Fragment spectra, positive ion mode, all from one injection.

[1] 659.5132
95.0488:2|184.0719:2|262.2518:18 C18H32N+|280.2636:3|500.4811:22 C34H62NO+ (C2H10NO5P lost)|501.4778:4|518.4905:100 C34H64NO2+ (C2H8NO4P lost)|519.4983:8|598.4615:4|641.5007:9 C36H70N2O5P+ (H2O lost)|659.5175:2 C36H72N2O6P+ precursor
Annotation: A weak lead: PE-Cer 34:2;O2, C36H71N2O6P, [M+H]+. Confidence 0.51.

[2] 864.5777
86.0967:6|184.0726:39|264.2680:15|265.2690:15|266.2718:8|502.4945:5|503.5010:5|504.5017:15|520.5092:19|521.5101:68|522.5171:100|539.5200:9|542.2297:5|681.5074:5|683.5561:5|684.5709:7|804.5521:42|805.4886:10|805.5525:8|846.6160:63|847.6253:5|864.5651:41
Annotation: Neutral losses: C2H4O2 to 804.5521. Small ions: 86.0967 C5H12N+. Formula: undetermined. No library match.

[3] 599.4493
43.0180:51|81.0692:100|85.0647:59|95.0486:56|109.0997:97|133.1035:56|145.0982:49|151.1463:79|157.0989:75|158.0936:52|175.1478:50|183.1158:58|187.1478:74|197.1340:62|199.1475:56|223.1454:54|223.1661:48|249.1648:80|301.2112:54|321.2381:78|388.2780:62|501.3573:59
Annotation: Small ions: 43.0180 C2H3O+. Formula candidates: C32H64NaO8+ (score 0.20, explains 90%). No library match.

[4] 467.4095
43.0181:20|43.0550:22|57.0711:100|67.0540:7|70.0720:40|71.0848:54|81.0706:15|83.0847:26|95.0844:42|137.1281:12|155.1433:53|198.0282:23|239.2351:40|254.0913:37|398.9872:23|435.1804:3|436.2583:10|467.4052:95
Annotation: Small ions: 83.0847 C6H11+, 81.0706 C6H9+, 71.0848 C5H11+, 67.0540 C5H7+, 43.0550 C3H7+, 43.0181 C2H3O+. Formula: undetermined. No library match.

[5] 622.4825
80.9761:5|86.0963:4 C5H12N+|97.0659:2|104.1073:62 C5H14NO+|114.0901:3 C6H12NO+|181.0207:2|184.0727:55 C5H15NO4P+|229.1815:1|236.2371:4 C16H30N+|237.2369:8|238.2413:1|255.2449:1|258.1111:2|262.2509:1|263.2576:5|265.2759:1|470.4131:1|604.4666:16 C33H67NO6P+ (H2O lost)|604.5951:5|605.5139:2|622.4796:100 C33H69NO7P+ precursor
Annotation: Probably PC O-25:0, C33H68NO7P, as [M+H]+. Confidence 0.76.

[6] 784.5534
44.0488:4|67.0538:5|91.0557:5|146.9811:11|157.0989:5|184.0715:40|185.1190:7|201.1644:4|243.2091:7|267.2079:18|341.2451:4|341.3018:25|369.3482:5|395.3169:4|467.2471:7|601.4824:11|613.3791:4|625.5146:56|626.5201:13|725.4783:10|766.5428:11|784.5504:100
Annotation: Neutral losses: H2O to 766.5428, C3H9N to 725.4783. Small ions: 67.0538 C5H7+, 44.0488 C2H6N+. Formula: undetermined. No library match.

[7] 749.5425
184.0735:100 C5H15NO4P+|185.0743:17|186.0762:39 C8H12NO4+|201.1588:8 C10H21N2O2+|202.1692:29|328.2585:4|359.2531:6 C18H35N2O5+|360.2558:39|361.2694:35 C18H37N2O5+|362.2753:12|390.2715:10|391.2727:17|392.2784:12 C23H38NO4+|476.2984:6 C20H47NO9P+|483.2731:5 C22H44O9P+|495.0239:6|516.4592:7 C30H62NO5+|608.5112:17
Annotation: Probably PS O-33:2, C39H74NO9P, as [M+NH4]+. Confidence 0.74.

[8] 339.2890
55.0552:28 C4H7+|67.0542:34 C5H7+|69.0706:34 C5H9+|83.0857:75 C6H11+|95.0840:9|121.0982:60|135.1148:100|149.1323:5 C11H17+ (C10H22O3 lost)|165.1652:9|339.2881:71 C21H39O3+ precursor
Annotation: Ion formula C21H39O3+; adduct and structure open. Confidence 1.00.

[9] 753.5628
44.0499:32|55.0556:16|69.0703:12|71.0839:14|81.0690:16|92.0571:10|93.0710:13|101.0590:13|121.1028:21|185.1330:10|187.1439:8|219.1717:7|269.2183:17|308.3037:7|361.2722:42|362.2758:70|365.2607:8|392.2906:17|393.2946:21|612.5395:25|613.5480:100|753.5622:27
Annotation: Small ions: 69.0703 C5H9+, 44.0499 C2H6N+. Formula: undetermined. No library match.

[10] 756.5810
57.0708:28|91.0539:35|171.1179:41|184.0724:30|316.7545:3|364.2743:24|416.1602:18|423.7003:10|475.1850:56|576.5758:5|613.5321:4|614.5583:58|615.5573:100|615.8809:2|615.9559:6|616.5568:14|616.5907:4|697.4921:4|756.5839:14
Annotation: Small ions: 91.0539 C7H7+, 57.0708 C4H9+. Commonly read as 91.0539 (benzyl or tropylium), though other structures fit. Formula: undetermined. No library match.

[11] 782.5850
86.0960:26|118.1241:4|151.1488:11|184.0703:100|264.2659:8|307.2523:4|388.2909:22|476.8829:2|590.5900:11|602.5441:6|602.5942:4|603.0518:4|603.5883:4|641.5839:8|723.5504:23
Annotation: Small ions: 151.1488 C11H19+, 86.0960 C5H12N+. Commonly read as 86.0960 (leucine or isoleucine immonium), though other structures fit. Formula: undetermined. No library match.

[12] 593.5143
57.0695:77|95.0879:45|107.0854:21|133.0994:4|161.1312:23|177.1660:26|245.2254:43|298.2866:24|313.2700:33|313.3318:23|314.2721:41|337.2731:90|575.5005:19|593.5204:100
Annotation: Neutral losses: H2O to 575.5005. Small ions: 107.0854 C8H11+, 57.0695 C4H9+. Formula: undetermined. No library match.

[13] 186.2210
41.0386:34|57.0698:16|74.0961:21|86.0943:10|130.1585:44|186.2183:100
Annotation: Neutral losses: C4H8 to 130.1585. Formula candidates: C12H28N+ (score 0.79, explains 87%). If right, neutral C12H27N, [M+H]+. Under C12H28N+: peaks explained: 130.1585 C8H20N+, 74.0961 C4H12N+, 57.0698 C4H9+, 41.0386 C3H5+. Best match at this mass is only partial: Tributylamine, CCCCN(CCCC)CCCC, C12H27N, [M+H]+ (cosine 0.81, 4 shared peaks).

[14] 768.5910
106.0876:16|176.0298:3|184.0726:59 C5H15NO4P+|197.2213:39|282.2718:20|287.2343:33 C20H31O+|287.2711:7 C21H35+|310.3047:22|337.2685:27|339.1487:13|361.2640:36|434.2746:4|523.3997:7|627.5652:100|628.5604:18|709.4915:19|768.5870:90 C44H83NO7P+ precursor
Annotation: Best ion formula, uncertain: C44H83NO7P+. Confidence 0.74.

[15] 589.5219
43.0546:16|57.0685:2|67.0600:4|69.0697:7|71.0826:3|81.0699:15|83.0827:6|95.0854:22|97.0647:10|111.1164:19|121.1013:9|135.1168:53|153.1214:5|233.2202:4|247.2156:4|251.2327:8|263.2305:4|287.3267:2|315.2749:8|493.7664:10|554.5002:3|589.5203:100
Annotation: Small ions: 135.1168 C10H15+, 121.1013 C9H13+, 111.1164 C8H15+, 95.0854 C7H11+, 81.0699 C6H9+, 69.0697 C5H9+, 43.0546 C3H7+. Formula: undetermined. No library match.

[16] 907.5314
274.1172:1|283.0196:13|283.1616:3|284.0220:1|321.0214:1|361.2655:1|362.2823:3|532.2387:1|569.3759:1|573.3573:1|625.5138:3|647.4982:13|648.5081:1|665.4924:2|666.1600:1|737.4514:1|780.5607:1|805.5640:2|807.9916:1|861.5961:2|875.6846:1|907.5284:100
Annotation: Ion C47H81NaO13P+, likely [M+Na]+ of C47H81O13P; structure open. Confidence 0.79.

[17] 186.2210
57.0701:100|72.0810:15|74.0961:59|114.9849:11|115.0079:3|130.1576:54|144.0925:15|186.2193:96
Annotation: Neutral losses: C4H8 to 130.1576. Formula candidates: C12H28N+ (score 0.89, explains 77%). If right, neutral C12H27N, [M+H]+. Under C12H28N+: fragment formulas: 130.1576 C8H20N+, 74.0961 C4H12N+, 72.0810 C4H10N+, 57.0701 C4H9+. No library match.

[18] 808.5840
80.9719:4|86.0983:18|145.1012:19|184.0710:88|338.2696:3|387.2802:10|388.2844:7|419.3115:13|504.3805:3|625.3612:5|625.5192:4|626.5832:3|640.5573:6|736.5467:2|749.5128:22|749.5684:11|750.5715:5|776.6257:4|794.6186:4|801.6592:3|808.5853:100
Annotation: Ion C46H83NO8P+, likely [M+H]+ of C46H82NO8P; structure open.

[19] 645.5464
121.1013:8 C9H13+|145.1014:12 C11H13+|155.1425:7 C10H19O+|159.1149:11|233.1880:4 C16H25O+|239.1754:13|262.2463:15|277.2868:16 C20H37+|291.2250:10|339.2019:7|339.2909:26 C21H39O3+|353.2851:7 C25H37O+|363.2874:21 C23H39O3+|389.2753:6|391.3210:4 C25H43O3+|476.4217:6|509.4205:8 C31H57O5+ (C10H16 lost)|531.2438:6|545.4377:9|553.5071:7|627.5269:8|645.5443:100 C41H73O5+ precursor
Annotation: Ion C41H73O5+, likely [M+H]+ of C41H72O5; structure open. Class: Glycerolipids. Confidence 0.77.

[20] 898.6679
58.0667:2|125.0017:3|184.0724:84 C5H15NO4P+|839.6025:2|880.6916:2|898.6673:100 C54H93NO7P+ precursor
Annotation: Ion C54H93NO7P+, likely [M+H-H2O]+ of C54H94NO8P; structure open. Confidence 0.75.

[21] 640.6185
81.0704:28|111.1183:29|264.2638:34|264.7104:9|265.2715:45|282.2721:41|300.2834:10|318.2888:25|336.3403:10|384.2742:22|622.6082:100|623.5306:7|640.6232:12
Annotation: Ion formula C40H82NO4+; adduct and structure open. This scan alone may not settle the call.

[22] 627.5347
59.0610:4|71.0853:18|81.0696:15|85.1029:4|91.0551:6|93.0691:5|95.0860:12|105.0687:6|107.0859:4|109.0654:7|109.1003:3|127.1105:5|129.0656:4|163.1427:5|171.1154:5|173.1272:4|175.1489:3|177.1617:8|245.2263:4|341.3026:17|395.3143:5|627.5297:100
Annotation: Small ions: 163.1427 C7H19N2O2+, 109.0654 C7H9O+, 107.0859 C8H11+, 95.0860 C7H11+, 91.0551 C7H7+, 81.0696 C6H9+, 71.0853 C5H11+, 59.0610 C2H7N2+. Commonly read as 91.0551 (benzyl or tropylium), though other structures fit. Formula: undetermined. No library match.

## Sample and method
Sample origin: Homo sapiens
Instrument: 6545 Q-TOF LC/MS
Study: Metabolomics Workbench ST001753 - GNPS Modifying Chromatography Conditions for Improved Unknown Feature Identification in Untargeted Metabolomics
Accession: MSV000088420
